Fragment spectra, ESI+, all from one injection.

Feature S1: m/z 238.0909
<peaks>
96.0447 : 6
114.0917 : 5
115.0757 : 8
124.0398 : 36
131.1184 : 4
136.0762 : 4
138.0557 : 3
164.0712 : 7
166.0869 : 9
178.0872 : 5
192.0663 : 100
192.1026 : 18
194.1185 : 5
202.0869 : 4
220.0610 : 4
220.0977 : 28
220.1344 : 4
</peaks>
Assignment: By mass alone: 124.0398 C6H6NO2+, 96.0447 C5H6NO+. CE 30.

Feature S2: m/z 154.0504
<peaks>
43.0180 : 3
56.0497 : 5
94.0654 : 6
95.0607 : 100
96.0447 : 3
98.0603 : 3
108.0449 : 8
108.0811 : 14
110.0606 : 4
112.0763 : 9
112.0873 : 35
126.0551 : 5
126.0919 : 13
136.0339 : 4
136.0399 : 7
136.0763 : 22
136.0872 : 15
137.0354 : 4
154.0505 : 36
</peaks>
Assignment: Composition C7H8NO3+; not identified further. Much of the strong signal is not assigned to this ion. CE 40.

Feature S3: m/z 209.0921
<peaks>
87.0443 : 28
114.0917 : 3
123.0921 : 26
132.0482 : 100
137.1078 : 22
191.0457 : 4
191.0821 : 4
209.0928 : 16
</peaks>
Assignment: Ion formula probably C10H13N2O3+. This scan alone may not settle the call. CE 30.

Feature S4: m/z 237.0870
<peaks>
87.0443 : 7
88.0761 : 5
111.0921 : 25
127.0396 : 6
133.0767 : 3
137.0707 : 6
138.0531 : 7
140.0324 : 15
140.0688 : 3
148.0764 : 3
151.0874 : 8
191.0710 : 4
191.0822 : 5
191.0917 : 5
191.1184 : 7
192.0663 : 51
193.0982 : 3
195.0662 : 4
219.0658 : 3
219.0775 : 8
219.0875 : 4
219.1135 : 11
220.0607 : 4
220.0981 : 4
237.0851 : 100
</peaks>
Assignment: Neutral losses: H2O to 219.0775, CH3NO to 192.0663, CH2O2 to 191.0822, C3H2O3 to 151.0874. By mass alone: 151.0874 C8H11N2O+, 133.0767 C8H9N2+, 127.0396 C6H7O3+, 111.0921 C6H11N2+, 88.0761 C4H10NO+, 87.0443 C4H7O2+. CE 30.

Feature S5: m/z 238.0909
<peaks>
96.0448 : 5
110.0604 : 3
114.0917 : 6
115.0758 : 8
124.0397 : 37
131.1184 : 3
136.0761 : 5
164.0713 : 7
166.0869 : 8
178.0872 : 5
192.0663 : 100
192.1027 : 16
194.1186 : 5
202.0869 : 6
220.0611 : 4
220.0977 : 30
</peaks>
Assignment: By mass alone: 136.0761 C8H10NO+, 124.0397 C6H6NO2+, 114.0917 C6H12NO+, 96.0448 C5H6NO+. CE 30.

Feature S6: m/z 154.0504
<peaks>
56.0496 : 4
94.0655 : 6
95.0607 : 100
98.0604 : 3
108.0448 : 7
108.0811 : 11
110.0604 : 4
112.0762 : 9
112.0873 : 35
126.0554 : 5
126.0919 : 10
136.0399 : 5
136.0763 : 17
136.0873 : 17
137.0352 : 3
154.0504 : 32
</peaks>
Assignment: Composition C7H8NO3+; not identified further. Much of the strong signal is not assigned to this ion. CE 40.

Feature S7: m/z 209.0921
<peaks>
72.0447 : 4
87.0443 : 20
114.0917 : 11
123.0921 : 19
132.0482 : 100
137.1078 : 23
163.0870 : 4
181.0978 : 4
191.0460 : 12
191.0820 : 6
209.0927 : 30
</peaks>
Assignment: Ion formula probably C10H13N2O3+. CE 30.

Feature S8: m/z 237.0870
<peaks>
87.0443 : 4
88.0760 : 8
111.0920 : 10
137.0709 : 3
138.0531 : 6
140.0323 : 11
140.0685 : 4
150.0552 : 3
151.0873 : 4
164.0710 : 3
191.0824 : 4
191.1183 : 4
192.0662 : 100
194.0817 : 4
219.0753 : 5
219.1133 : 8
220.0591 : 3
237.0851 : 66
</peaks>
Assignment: Neutral losses: CH3NO to 192.0662. By mass alone: 111.0920 C6H11N2+, 88.0760 C4H10NO+. CE 30.

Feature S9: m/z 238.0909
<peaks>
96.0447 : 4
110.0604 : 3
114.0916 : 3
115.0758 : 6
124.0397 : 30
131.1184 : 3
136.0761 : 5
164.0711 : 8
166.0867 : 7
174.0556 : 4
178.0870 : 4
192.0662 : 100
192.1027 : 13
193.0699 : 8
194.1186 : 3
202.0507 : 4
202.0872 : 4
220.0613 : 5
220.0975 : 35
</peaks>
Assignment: By mass alone: 124.0397 C6H6NO2+. CE 30.

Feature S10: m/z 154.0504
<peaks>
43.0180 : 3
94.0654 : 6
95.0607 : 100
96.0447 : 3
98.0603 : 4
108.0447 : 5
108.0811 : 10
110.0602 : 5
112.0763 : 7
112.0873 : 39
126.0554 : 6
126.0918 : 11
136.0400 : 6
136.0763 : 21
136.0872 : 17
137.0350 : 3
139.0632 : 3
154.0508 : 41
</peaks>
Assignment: Composition C7H8NO3+; not identified further. Much of the strong signal is not assigned to this ion. CE 40.

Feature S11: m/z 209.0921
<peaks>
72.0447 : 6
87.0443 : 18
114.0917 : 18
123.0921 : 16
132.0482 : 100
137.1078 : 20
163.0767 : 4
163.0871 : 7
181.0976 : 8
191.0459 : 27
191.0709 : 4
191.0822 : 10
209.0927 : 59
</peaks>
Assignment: Ion formula probably C10H13N2O3+. CE 30.

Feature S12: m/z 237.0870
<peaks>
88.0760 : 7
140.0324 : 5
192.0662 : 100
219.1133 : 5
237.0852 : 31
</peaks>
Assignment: Neutral losses: CH3NO to 192.0662. By mass alone: 88.0760 C4H10NO+. CE 30.

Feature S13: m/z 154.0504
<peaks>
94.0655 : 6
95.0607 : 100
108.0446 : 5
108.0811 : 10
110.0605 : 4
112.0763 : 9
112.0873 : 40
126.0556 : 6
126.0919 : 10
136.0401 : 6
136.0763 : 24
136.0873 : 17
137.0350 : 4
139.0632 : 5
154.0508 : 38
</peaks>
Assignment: Composition C7H8NO3+; not identified further. Much of the strong signal is not assigned to this ion. CE 40.

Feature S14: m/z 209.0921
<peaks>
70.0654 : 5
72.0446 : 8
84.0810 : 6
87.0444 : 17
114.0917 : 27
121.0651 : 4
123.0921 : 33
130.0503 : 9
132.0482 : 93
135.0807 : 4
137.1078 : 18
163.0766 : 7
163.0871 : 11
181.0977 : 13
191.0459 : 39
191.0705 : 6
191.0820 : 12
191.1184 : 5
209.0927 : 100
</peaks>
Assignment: Ion formula probably C10H13N2O3+. CE 30.

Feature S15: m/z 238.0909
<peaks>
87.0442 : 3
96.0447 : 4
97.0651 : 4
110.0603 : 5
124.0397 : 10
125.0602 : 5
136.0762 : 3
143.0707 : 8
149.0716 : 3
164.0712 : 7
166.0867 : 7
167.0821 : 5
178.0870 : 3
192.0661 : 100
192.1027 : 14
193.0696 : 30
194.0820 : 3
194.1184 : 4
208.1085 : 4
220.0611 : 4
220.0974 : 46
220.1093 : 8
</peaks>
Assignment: By mass alone: 124.0397 C6H6NO2+. CE 30.

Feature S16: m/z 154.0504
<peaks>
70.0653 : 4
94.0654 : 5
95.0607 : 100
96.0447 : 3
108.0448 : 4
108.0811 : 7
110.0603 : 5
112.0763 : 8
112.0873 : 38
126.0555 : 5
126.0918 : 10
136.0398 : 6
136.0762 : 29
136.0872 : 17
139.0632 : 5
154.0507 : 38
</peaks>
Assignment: Composition C7H8NO3+; not identified further. Much of the strong signal is not assigned to this ion. CE 40.

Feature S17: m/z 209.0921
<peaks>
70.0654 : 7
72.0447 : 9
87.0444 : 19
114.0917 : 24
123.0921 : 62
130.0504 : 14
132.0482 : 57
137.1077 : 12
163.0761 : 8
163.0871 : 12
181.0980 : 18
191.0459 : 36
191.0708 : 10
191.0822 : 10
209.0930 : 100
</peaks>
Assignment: Ion formula probably C10H13N2O3+. (p = 0.82). CE 30.
Peak formulas, by exact mass: m/z 209.0930 C10H13N2O3+ (precursor); m/z 191.0822 C10H11N2O2+ loss of H2O; m/z 181.0980 C9H13N2O2+ loss of CO; m/z 163.0871 C9H11N2O+ loss of CH2O2; m/z 137.1077 C8H13N2+ loss of C2O3; m/z 130.0504 C5H8NO3+ loss of C5H5N; m/z 123.0921 C7H11N2+ loss of C3H2O3; m/z 87.0444 C4H7O2+; m/z 72.0447 C3H6NO+; m/z 70.0654 C4H8N+

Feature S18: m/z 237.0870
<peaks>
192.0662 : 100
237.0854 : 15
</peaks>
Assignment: Ion formula probably C11H13N2O4+. This scan alone may not settle the call. (p = 0.73). CE 30.
Peak formulas, by exact mass: m/z 192.0662 C10H10NO3+ loss of CH3NO

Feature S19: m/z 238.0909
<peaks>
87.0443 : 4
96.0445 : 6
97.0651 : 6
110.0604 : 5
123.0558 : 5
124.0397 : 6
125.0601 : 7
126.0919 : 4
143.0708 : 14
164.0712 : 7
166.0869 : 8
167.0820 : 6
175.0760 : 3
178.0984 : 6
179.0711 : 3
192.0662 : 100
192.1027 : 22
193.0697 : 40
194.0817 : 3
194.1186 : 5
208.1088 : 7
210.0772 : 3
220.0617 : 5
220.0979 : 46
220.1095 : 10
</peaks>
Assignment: By mass alone: 125.0601 C7H9O2+, 124.0397 C6H6NO2+, 110.0604 C6H8NO+, 97.0651 C6H9O+, 96.0445 C5H6NO+. CE 30.

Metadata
Mass spectrometer: Thermo Orbitrap Exploris 480
Preparation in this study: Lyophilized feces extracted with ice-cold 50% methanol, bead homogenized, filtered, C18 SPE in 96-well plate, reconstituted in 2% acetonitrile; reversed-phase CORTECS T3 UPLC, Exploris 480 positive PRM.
Material: feces
Extract: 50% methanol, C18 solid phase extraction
Clinical group: ME/CFS patient
Run details: condition: MECFS; sample source: Fecal sample
Project: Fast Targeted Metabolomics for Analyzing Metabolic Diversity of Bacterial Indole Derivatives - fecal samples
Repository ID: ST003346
